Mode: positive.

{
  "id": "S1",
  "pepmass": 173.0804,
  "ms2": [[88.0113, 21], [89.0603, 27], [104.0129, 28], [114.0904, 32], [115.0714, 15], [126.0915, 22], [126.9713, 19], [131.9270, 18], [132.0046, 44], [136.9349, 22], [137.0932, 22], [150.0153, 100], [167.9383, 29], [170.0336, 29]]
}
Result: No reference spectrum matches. No formula scored well. Fragments with one fitting formula: 89.0603 C4H9O2+. Often a marker: 89.0603 (polyethylene glycol unit); isomers are possible. Elutes at 118 s.

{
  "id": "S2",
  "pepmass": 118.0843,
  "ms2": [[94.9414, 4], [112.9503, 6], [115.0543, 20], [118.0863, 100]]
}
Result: Ion formula probably C5H12NO2+. Elutes at 313 s.

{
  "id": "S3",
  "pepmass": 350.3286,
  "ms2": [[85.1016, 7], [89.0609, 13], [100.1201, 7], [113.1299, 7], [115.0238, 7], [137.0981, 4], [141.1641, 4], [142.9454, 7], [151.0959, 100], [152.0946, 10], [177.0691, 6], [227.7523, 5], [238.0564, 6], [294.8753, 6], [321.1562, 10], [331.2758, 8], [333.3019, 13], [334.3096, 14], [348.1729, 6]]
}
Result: Ion formula probably C19H44NO4+. This scan alone may not settle the call. (p = 0.63). Elutes at 408 s.
Structure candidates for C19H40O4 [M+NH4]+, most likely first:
2-[2-(2-tridecoxyethoxy)ethoxy]ethanol, CCCCCCCCCCCCCOCCOCCOCCO (0.29)
none of these (0.71)
Fragment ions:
85.1016 C6H13+
141.1641 C10H21+
151.0959 C6H15O4+

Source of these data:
Mass spectrometer: maXis
Study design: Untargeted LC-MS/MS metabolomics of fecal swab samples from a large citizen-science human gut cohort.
Run type: blank
Data set: AmericanGut3K dataset
